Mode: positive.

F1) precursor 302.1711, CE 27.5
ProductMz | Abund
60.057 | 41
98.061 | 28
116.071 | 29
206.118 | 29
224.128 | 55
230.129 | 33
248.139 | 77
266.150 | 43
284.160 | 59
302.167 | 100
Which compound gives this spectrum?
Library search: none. Formula: undetermined. Precursor loses 2 H2O to 266.150, 3 H2O to 248.139. Low-mass fragments fit 116.071 C5H10NO2+, 98.061 C5H8NO+.

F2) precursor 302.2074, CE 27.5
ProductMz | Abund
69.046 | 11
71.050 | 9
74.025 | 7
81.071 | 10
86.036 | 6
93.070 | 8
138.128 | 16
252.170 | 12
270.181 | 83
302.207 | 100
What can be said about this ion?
Ion formula probably C14H28N3O4+. Confidence 0.77.
Fragment ions: 302.207 = C14H28N3O4+ precursor | 270.181 = C13H24N3O3+ (loss of CH4O) | 252.170 = C13H22N3O2+ (loss of CH6O2) | 138.128 = C9H16N+ | 93.070 = C7H9+ | 81.071 = C6H9+ | 74.025 = C2H4NO2+ | 71.050 = C4H7O+ | 69.046 = C3H5N2+

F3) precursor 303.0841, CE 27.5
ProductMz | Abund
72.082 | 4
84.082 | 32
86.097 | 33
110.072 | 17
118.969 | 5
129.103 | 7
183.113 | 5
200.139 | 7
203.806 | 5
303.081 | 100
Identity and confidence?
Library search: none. Formula: undetermined. Low-mass fragments fit 129.103 C6H13N2O+, 110.072 C5H8N3+.

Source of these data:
Organism listed for the study: Astragalus membranaceus
Mass spectrometer: Q Exactive
Data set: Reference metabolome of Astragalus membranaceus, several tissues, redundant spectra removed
